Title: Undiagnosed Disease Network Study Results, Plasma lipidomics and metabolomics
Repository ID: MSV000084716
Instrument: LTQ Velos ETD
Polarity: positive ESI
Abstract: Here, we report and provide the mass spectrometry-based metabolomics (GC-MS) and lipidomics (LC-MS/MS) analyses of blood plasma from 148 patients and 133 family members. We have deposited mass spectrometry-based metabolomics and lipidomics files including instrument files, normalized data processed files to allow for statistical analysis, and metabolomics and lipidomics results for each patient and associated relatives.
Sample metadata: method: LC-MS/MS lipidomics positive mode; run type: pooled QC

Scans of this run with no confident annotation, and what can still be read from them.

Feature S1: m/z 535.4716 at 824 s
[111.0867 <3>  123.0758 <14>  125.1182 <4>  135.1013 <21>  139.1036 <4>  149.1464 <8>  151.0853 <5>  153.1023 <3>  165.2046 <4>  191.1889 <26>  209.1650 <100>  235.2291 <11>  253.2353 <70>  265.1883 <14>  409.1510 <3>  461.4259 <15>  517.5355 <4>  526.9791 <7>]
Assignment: Composition C34H63O4+; not identified further. This scan alone may not settle the call.

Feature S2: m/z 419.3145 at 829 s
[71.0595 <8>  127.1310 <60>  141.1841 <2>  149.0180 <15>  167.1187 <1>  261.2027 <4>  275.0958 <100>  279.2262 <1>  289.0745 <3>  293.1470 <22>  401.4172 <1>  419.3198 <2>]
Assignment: Composition C26H43O4+; not identified further. This scan alone may not settle the call. Some main peaks are unassigned, so the spectrum may be mixed.

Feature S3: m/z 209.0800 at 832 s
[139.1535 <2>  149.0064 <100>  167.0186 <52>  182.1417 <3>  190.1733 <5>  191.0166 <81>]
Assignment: Composition C11H13O4+; not identified further. This scan alone may not settle the call. Some main peaks are unassigned, so the spectrum may be mixed.

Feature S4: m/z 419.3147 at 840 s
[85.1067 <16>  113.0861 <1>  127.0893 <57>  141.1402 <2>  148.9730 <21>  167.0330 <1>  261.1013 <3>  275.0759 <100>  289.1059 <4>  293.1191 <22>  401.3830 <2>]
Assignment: Composition C26H43O4+; not identified further. This scan alone may not settle the call. Some main peaks are unassigned, so the spectrum may be mixed.

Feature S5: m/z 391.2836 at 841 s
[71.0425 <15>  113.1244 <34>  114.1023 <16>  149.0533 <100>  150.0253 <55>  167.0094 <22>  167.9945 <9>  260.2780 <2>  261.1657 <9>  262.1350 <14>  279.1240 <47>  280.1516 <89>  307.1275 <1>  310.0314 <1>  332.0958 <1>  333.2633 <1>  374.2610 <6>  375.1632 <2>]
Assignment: Best ion formula, uncertain: C24H39O4+. This scan alone may not settle the call. Some main peaks are unassigned, so the spectrum may be mixed.

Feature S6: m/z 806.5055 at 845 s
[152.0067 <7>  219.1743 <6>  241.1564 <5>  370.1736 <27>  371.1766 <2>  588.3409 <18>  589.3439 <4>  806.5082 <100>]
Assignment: Tentatively CC(C)Cc1cc(Cn2c(=O)n(Cc3cc(CC(C)C)c(O)c(C(C)(C)C)c3)c(=O)n(Cc3cc(CC(C)C)c(O)c(C(C)(C)C)c3)c2=O)cc(C(C)(C)C)c1O or a related isomer (C48H69N3O6, [M+Na]+). Class: Benzene and substituted derivatives.
Ranked candidates for C48H69N3O6 [M+Na]+: Irganox 3114, CC(C)(C)c1cc(Cn2c(=O)n(Cc3cc(C(C)(C)C)c(O)c(C(C)(C)C)c3)c(=O)n(Cc3cc(C(C)(C)C)c(O)c(C(C)(C)C)c3)c2=O)cc(C(C)(C)C)c1O (0.30) | CC(C)Cc1cc(Cn2c(=O)n(Cc3cc(CC(C)C)c(O)c(C(C)(C)C)c3)c(=O)n(Cc3cc(CC(C)C)c(O)c(C(C)(C)C)c3)c2=O)cc(C(C)(C)C)c1O (0.03) | none of these (0.67)
Annotated peaks: 152.0067 C3H3N3NaO3+ | 219.1743 C15H23O+ | 241.1564 C15H22NaO+ | 370.1736 C18H25N3NaO4+ | 806.5082 precursor

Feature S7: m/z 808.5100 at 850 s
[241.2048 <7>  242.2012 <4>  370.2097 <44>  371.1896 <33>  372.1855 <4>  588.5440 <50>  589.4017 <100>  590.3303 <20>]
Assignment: Best ion formula, uncertain: C48H69N3NaO6+. What was isolated is the M+2 isotope of that ion.

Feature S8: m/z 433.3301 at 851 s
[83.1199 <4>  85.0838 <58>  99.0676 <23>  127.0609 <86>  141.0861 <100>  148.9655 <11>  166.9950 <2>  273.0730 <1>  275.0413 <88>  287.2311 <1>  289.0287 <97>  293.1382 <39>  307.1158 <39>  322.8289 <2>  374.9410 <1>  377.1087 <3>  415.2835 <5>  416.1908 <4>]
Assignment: Best ion formula, uncertain: C27H45O4+. This scan alone may not settle the call. Some main peaks are unassigned, so the spectrum may be mixed.

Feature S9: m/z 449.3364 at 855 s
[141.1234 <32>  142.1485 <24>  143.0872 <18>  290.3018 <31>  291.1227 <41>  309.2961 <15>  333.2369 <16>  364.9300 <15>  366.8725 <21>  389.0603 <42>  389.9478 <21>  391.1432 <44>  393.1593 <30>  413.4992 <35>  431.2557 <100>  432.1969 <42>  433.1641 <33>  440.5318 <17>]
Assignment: Best ion formula, uncertain: C26H45N2O4+. This scan alone may not settle the call. Some main peaks are unassigned, so the spectrum may be mixed.

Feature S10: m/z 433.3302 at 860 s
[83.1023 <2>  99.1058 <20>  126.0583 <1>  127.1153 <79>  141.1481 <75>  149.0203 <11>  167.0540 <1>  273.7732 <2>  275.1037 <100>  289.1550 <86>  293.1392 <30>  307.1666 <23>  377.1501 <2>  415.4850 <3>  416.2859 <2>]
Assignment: Best ion formula, uncertain: C27H45O4+. This scan alone may not settle the call. Some main peaks are unassigned, so the spectrum may be mixed.

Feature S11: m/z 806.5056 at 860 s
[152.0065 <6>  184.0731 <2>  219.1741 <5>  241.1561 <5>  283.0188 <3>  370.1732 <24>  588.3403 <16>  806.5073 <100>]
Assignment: Tentatively CC(C)Cc1cc(Cn2c(=O)n(Cc3cc(CC(C)C)c(O)c(C(C)(C)C)c3)c(=O)n(Cc3cc(CC(C)C)c(O)c(C(C)(C)C)c3)c2=O)cc(C(C)(C)C)c1O or a related isomer (C48H69N3O6, [M+Na]+). Class: Benzene and substituted derivatives.
Ranked candidates for C48H69N3O6 [M+Na]+: Irganox 3114, CC(C)(C)c1cc(Cn2c(=O)n(Cc3cc(C(C)(C)C)c(O)c(C(C)(C)C)c3)c(=O)n(Cc3cc(C(C)(C)C)c(O)c(C(C)(C)C)c3)c2=O)cc(C(C)(C)C)c1O (0.30) | CC(C)Cc1cc(Cn2c(=O)n(Cc3cc(CC(C)C)c(O)c(C(C)(C)C)c3)c(=O)n(Cc3cc(CC(C)C)c(O)c(C(C)(C)C)c3)c2=O)cc(C(C)(C)C)c1O (0.03) | none of these (0.67)
Annotated peaks: 152.0065 C3H3N3NaO3+ | 184.0731 C10H11NNaO+ | 219.1741 C15H23O+ | 241.1561 C15H22NaO+ | 283.0188 C11H6N3NaO5+• | 370.1732 C18H25N3NaO4+ | 806.5073 precursor

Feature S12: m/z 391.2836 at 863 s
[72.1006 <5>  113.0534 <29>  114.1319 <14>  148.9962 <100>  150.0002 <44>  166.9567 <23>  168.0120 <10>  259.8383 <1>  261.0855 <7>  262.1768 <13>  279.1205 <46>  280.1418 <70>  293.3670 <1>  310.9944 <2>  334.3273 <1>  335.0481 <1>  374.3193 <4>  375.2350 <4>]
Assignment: Best ion formula, uncertain: C24H39O4+. This scan alone may not settle the call. Some main peaks are unassigned, so the spectrum may be mixed.

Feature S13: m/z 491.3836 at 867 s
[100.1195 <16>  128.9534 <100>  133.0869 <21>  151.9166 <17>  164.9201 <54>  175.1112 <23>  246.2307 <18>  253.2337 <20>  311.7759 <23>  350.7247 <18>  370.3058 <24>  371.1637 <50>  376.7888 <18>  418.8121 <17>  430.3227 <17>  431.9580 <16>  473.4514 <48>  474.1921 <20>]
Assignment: Best ion formula, uncertain: C29H51N2O4+. This scan alone may not settle the call. Some main peaks are unassigned, so the spectrum may be mixed.

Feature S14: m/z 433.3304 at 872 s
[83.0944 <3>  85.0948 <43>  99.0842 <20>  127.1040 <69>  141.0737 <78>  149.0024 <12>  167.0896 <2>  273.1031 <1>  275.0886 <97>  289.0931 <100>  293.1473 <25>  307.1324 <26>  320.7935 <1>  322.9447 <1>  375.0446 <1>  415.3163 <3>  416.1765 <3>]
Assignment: Best ion formula, uncertain: C27H45O4+. This scan alone may not settle the call. Some main peaks are unassigned, so the spectrum may be mixed.

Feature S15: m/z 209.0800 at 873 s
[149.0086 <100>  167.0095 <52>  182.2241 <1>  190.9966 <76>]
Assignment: Best ion formula, uncertain: C11H13O4+. This scan alone may not settle the call. Some main peaks are unassigned, so the spectrum may be mixed.

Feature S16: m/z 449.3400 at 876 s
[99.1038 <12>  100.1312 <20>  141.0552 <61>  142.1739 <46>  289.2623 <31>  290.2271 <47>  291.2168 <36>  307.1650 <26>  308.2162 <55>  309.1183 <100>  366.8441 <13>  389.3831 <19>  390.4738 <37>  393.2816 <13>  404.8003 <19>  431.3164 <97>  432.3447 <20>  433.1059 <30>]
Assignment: Unknown.

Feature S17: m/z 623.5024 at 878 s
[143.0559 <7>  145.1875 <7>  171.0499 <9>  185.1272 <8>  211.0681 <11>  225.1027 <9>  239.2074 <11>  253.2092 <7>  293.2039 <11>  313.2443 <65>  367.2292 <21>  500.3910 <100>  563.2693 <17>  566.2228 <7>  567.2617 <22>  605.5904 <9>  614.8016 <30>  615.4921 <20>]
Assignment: Composition C41H67O4+; not identified further. This scan alone may not settle the call. Some main peaks are unassigned, so the spectrum may be mixed.

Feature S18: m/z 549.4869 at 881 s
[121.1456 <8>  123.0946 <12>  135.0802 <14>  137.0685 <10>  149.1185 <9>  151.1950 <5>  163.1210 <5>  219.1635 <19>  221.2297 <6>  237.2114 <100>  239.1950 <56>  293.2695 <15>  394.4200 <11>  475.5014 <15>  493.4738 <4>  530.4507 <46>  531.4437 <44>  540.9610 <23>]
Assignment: Composition C35H65O4+; not identified further. This scan alone may not settle the call.

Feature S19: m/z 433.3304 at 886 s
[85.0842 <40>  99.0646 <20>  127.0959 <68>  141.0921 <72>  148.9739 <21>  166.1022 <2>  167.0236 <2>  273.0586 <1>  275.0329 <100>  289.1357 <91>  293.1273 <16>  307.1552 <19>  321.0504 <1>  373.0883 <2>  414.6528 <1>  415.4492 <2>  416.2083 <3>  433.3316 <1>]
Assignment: Best ion formula, uncertain: C27H45O4+. This scan alone may not settle the call. Some main peaks are unassigned, so the spectrum may be mixed.

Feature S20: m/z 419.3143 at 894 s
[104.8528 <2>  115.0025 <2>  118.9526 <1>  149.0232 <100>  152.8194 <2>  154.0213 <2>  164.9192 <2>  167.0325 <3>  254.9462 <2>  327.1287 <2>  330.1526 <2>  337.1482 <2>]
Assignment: Ion C26H43O4+, likely [M+H]+ of C26H42O4; structure open. Class: Benzene and substituted derivatives.
Ranked candidates for C26H42O4 [M+H]+: Diisononyl phthalate, CC(C)CCCCCCOC(=O)c1ccccc1C(=O)OCCCCCCC(C)C (0.14) | CCCCC(C)COC(=O)c1ccccc1C(=O)OCCC(C)CC(C)CCCC (0.09) | Dinonyl phthalate, CCCCCCCCCOC(=O)c1ccccc1C(=O)OCCCCCCCCC (0.06) | Octyl decyl phthalate, CCCCCCCCCCOC(=O)c1ccccc1C(=O)OCCCCCCCC (0.05) | 2-octadecoxycarbonylbenzoic acid, CCCCCCCCCCCCCCCCCCOC(=O)c1ccccc1C(=O)O (0.03) | none of these (0.63)
Annotated peaks: 149.0232 C8H5O3+

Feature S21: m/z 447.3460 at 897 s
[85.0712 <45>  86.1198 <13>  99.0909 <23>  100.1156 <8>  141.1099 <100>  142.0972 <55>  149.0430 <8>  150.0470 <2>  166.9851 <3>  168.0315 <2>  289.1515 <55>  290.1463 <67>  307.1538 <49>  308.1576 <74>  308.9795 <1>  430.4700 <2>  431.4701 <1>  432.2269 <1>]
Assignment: Best ion formula, uncertain: C28H47O4+. This scan alone may not settle the call. Some main peaks are unassigned, so the spectrum may be mixed.

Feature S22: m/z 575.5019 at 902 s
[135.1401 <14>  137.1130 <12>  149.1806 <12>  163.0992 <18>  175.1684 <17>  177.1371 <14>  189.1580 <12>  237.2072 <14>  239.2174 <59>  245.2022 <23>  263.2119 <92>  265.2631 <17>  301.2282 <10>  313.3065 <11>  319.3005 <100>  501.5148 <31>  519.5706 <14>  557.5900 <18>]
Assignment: Best ion formula, uncertain: C37H67O4+.

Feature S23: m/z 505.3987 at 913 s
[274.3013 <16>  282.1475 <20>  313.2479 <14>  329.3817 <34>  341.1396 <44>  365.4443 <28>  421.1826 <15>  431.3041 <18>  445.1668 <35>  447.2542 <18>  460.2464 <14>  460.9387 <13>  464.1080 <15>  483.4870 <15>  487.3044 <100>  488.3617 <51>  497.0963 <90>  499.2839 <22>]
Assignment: Best ion formula, uncertain: C30H53N2O4+. This scan alone may not settle the call. Some main peaks are unassigned, so the spectrum may be mixed.

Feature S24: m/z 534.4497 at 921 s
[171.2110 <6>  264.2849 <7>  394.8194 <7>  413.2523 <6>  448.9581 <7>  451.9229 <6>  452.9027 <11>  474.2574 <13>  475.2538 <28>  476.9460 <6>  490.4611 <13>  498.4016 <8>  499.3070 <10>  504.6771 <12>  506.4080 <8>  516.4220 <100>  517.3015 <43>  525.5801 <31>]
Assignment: Best ion formula, uncertain: C33H60NO4+. This scan alone may not settle the call.

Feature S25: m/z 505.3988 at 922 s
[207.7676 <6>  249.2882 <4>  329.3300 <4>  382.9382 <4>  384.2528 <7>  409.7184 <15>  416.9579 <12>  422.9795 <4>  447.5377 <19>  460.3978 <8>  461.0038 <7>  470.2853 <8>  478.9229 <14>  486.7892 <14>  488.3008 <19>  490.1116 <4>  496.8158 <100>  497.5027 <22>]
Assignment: Best ion formula, uncertain: C30H53N2O4+. This scan alone may not settle the call. Some main peaks are unassigned, so the spectrum may be mixed.
